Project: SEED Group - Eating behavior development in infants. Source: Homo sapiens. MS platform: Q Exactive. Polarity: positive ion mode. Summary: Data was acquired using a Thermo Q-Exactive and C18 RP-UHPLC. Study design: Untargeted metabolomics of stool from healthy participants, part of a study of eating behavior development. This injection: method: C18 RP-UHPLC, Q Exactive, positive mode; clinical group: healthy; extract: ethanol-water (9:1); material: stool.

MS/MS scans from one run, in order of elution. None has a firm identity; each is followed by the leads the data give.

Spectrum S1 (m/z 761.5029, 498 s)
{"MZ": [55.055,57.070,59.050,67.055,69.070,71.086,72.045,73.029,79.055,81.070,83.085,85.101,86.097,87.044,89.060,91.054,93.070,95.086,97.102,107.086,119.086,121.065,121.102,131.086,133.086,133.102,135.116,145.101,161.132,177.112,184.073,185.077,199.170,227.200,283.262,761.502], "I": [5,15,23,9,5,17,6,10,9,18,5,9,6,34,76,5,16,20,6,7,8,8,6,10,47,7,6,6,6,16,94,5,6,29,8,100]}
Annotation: By mass alone: 161.132 C12H17+, 145.101 C11H13+, 135.116 C10H15+, 131.086 C10H11+, 121.102 C9H13+, 121.065 C8H9O+, 119.086 C9H11+, 107.086 C8H11+, 97.102 C7H13+, 95.086 C7H11+, 93.070 C7H9+, 91.054 C7H7+, 89.060 C4H9O2+, 87.044 C4H7O2+, 86.097 C5H12N+, 85.101 C6H13+, 83.085 C6H11+, 81.070 C6H9+, 79.055 C6H7+, 73.029 C3H5O2+, 72.045 C3H6NO+, 71.086 C5H11+, 69.070 C5H9+, 67.055 C5H7+, 59.050 C3H7O+, 57.070 C4H9+.

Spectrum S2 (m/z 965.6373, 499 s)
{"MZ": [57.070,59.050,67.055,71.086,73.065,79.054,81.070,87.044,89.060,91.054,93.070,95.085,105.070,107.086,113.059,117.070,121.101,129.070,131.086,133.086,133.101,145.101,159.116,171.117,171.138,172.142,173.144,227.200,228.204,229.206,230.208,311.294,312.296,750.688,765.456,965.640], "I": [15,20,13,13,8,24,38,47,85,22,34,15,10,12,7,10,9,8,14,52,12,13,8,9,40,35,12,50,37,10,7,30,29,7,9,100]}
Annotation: By mass alone: 171.117 C13H15+, 159.116 C12H15+, 145.101 C11H13+, 131.086 C10H11+, 129.070 C10H9+, 121.101 C9H13+, 117.070 C9H9+, 107.086 C8H11+, 105.070 C8H9+, 95.085 C7H11+, 93.070 C7H9+, 91.054 C7H7+, 89.060 C4H9O2+, 87.044 C4H7O2+, 81.070 C6H9+, 79.054 C6H7+, 73.065 C4H9O+, 71.086 C5H11+, 67.055 C5H7+, 59.050 C3H7O+, 57.070 C4H9+.

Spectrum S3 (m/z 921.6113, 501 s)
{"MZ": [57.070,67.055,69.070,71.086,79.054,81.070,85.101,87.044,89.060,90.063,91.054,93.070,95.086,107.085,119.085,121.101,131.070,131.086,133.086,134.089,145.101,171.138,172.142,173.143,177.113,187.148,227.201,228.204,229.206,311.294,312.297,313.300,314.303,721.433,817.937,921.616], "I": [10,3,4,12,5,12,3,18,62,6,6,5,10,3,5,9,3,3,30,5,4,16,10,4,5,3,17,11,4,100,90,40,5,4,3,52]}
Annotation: Likely formula C46H90O16 ([M+Na]+, ion C46H90NaO16+). This ion alone may not settle the call.
Fragment ions: 57.070 C4H9+; 69.070 C5H9+; 71.086 C5H11+; 79.054 C6H7+; 81.070 C6H9+; 87.044 C4H7O2+; 89.060 C4H9O2+; 91.054 C7H7+; 93.070 C7H9+; 95.086 C7H11+; 119.085 C9H11+; 121.101 C9H13+; 171.138 C10H19O2+; 177.113 C8H17O4+; 227.201 C14H27O2+; 311.294 C20H39O2+; 921.616 precursor

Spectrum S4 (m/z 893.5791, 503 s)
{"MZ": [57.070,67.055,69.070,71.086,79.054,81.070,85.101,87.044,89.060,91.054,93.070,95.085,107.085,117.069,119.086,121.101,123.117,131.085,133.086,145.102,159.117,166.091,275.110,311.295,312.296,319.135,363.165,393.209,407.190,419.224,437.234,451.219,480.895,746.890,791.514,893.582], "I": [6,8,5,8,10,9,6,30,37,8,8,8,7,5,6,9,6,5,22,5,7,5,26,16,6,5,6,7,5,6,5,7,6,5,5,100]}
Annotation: [M+Na]+ of C44H86O16; a weak lead is CCCCCCCCCCCCCCCCCC(=O)OCCOCCOCCOCCOCCOCCOCCOCCOCCOCCOCCOCCOCC(=O)O or something close to it. Likely class: Carboxylic acids and derivatives. This ion alone may not settle the call.
Fragment ions: 57.070 C4H9+; 67.055 C5H7+; 69.070 C5H9+; 71.086 C5H11+; 79.054 C6H7+; 81.070 C6H9+; 85.101 C6H13+; 87.044 C4H7O2+; 89.060 C4H9O2+; 91.054 C7H7+; 93.070 C7H9+; 95.085 C7H11+; 107.085 C8H11+; 117.069 C9H9+; 119.086 C9H11+; 121.101 C9H13+; 123.117 C9H15+; 131.085 C10H11+; 145.102 C11H13+; 159.117 C12H15+; 275.110 C10H20NaO7+; 311.295 C20H39O2+; 319.135 C12H24NaO8+; 363.165 C16H27O9+; 393.209 C16H34NaO9+; 419.224 C18H36NaO9+; 451.219 C20H35O11+; 893.582 precursor

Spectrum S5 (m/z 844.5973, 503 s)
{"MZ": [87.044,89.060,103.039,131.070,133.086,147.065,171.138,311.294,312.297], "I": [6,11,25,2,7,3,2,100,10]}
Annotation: [M+NH4]+ of C42H82O15; a weak lead is CCCCCCCCCCCCCCCCCC(=O)OCCOCCOCCOCCOCCOCCOCCOCCOCCOCCOCCOCC(=O)O or something close to it. Likely class: Carboxylic acids and derivatives.
Fragment ions: 87.044 C4H7O2+; 89.060 C4H9O2+; 103.039 C4H7O3+; 311.294 C20H39O2+
Possible structures for C42H82O15 [M+NH4]+ (probability): CCCCCCCCCCCCCCCCCC(=O)OCCOCCOCCOCCOCCOCCOCCOCCOCCOCCOCCOCC(=O)O (0.69); none of these (0.31)

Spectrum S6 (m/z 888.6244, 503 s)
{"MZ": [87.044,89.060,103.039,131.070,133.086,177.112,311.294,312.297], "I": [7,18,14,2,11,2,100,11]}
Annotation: [M+NH4]+ of C44H86O16; a weak lead is CCCCCCCCCCCCCCCCCC(=O)OCCOCCOCCOCCOCCOCCOCCOCCOCCOCCOCCOCCOCC(=O)O or something close to it. Likely class: Carboxylic acids and derivatives.
Fragment ions: 87.044 C4H7O2+; 89.060 C4H9O2+; 103.039 C4H7O3+; 311.294 C20H39O2+
Possible structures for C44H86O16 [M+NH4]+ (probability): CCCCCCCCCCCCCCCCCC(=O)OCCOCCOCCOCCOCCOCCOCCOCCOCCOCCOCCOCCOCC(=O)O (0.68); none of these (0.32)

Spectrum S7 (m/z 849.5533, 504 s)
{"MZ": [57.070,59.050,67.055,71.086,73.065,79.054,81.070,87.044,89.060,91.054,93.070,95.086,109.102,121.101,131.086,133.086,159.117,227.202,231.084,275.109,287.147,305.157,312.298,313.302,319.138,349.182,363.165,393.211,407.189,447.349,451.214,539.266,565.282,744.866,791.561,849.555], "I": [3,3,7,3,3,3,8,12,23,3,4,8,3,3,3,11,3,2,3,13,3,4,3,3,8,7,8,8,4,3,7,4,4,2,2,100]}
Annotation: Best ion formula, uncertain: C42H82NaO15+.
Fragment ions: 57.070 C4H9+; 59.050 C3H7O+; 67.055 C5H7+; 71.086 C5H11+; 73.065 C4H9O+; 79.054 C6H7+; 81.070 C6H9+; 87.044 C4H7O2+; 89.060 C4H9O2+; 91.054 C7H7+; 93.070 C7H9+; 95.086 C7H11+; 109.102 C8H13+; 121.101 C9H13+; 131.086 C10H11+; 159.117 C12H15+; 231.084 C8H16NaO6+; 275.109 C10H20NaO7+; 287.147 C12H24NaO6+; 305.157 C12H26NaO7+; 319.138 C14H23O8+; 349.182 C14H30NaO8+; 363.165 C16H27O9+; 447.349 C28H47O4+; 451.214 C18H36NaO11+; 539.266 C22H44NaO13+; 565.282 C24H46NaO13+; 849.555 precursor

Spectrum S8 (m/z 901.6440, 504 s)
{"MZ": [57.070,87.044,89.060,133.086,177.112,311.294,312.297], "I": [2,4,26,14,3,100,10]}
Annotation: Best ion formula, uncertain: C46H93O16+.
Fragment ions: 87.044 C4H7O2+; 89.060 C4H9O2+; 311.294 C20H39O2+
Possible structures for C46H92O16 [M+H]+ (probability): CCCCCCCCCCCCCCCCCC(=O)OCCOCCOCCOCCOCCOCCOCCOCCOCCOCCOCCOCCOCCOCCO (0.49); none of these (0.51)

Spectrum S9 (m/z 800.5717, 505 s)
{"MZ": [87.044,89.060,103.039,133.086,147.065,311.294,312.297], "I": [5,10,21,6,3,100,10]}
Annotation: [M+NH4]+ of C40H78O14; probably CCCCCCCCCCCCCCCCCC(=O)OCCOCCOCCOCCOCCOCCOCCOCCOCCOCCOCC(=O)O or a near isomer. Likely class: Carboxylic acids and derivatives.
Fragment ions: 87.044 C4H7O2+; 89.060 C4H9O2+; 103.039 C4H7O3+; 311.294 C20H39O2+
Possible structures for C40H78O14 [M+NH4]+ (probability): CCCCCCCCCCCCCCCCCC(=O)OCCOCCOCCOCCOCCOCCOCCOCCOCCOCCOCC(=O)O (0.74); none of these (0.26)

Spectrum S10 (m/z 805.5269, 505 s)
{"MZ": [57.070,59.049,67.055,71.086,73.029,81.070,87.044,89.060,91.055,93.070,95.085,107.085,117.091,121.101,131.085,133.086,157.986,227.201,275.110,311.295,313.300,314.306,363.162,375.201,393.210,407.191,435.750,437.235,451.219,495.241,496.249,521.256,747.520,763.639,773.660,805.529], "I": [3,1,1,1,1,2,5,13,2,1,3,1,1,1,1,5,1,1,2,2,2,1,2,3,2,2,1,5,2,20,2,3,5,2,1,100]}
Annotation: [M+Na]+ of C40H78O14; a weak lead is CCCCCCCCCCCCCCCCCC(=O)OCCOCCOCCOCCOCCOCCOCCOCCOCCOCCOCC(=O)O or something close to it.
Fragment ions: 57.070 C4H9+; 59.049 C3H7O+; 67.055 C5H7+; 71.086 C5H11+; 73.029 C3H5O2+; 81.070 C6H9+; 87.044 C4H7O2+; 89.060 C4H9O2+; 91.055 C7H7+; 93.070 C7H9+; 95.085 C7H11+; 107.085 C8H11+; 117.091 C6H13O2+; 121.101 C9H13+; 131.085 C10H11+; 227.201 C14H27O2+; 275.110 C10H20NaO7+; 311.295 C20H39O2+; 363.162 C14H28NaO9+; 437.235 C18H38NaO10+; 451.219 C20H35O11+; 521.256 C22H42NaO12+; 747.520 C38H76NaO12+; 805.529 precursor
Possible structures for C40H78O14 [M+Na]+ (probability): CCCCCCCCCCCCCCCCCC(=O)OCCOCCOCCOCCOCCOCCOCCOCCOCCOCCOCC(=O)O (0.53); none of these (0.47)

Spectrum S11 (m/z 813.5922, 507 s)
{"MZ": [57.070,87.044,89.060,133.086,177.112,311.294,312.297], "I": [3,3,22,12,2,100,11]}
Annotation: [M+H]+ of C42H84O14; a weak lead is CCCCCCCCCCCCCCCCCC(=O)OCCOCCOCCOCCOCCOCCOCCOCCOCCOCCOCCOCCO or something close to it. Likely class: Fatty Acyls.
Fragment ions: 89.060 C4H9O2+; 311.294 C20H39O2+
Possible structures for C42H84O14 [M+H]+ (probability): CCCCCCCCCCCCCCCCCC(=O)OCCOCCOCCOCCOCCOCCOCCOCCOCCOCCOCCOCCO (0.68); none of these (0.32)

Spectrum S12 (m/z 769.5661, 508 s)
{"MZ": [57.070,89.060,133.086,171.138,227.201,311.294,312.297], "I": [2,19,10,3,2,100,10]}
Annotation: [M+H]+ of C40H80O13; a weak lead is CCCCCCCCCCCCCCCCCC(=O)OCCOCCOCCOCCOCCOCCOCCOCCOCCOCCOCCO or something close to it.
Fragment ions: 89.060 C4H9O2+; 311.294 C20H39O2+
Possible structures for C40H80O13 [M+H]+ (probability): CCCCCCCCCCCCCCCCCC(=O)OCCOCCOCCOCCOCCOCCOCCOCCOCCOCCOCCO (0.67); none of these (0.33)

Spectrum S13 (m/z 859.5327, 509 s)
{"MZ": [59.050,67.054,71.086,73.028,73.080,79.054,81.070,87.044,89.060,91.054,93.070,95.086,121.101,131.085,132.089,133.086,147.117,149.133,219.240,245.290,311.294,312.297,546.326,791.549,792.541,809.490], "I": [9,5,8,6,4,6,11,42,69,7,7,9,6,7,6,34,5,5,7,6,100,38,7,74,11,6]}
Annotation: By mass alone: 147.117 C11H15+, 131.085 C10H11+, 121.101 C9H13+, 95.086 C7H11+, 93.070 C7H9+, 91.054 C7H7+, 89.060 C4H9O2+, 87.044 C4H7O2+, 81.070 C6H9+, 79.054 C6H7+, 73.028 C3H5O2+, 71.086 C5H11+, 59.050 C3H7O+.

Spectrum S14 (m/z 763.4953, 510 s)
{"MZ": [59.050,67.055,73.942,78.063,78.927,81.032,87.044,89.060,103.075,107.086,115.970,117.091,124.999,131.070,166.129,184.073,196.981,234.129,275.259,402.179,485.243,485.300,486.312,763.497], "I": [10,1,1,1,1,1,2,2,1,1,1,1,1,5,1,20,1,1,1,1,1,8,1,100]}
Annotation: By mass alone: 131.070 C6H11O3+, 107.086 C8H11+, 89.060 C4H9O2+, 87.044 C4H7O2+, 59.050 C3H7O+.

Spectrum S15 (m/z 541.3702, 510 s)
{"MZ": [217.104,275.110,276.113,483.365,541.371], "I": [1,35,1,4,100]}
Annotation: [M+Na]+ of C28H54O8; probably CCCCCCCCCCCCCCCCCC(=O)OCCOCCOCCOCCOCC(=O)O or a near isomer. Likely class: Carboxylic acids and derivatives.
Fragment ions: 275.110 C10H20NaO7+; 483.365 C26H52NaO6+; 541.371 precursor
Possible structures for C28H54O8 [M+Na]+ (probability): CCCCCCCCCCCCCCCCCC(=O)OCCOCCOCCOCCOCC(=O)O (0.79); none of these (0.21)
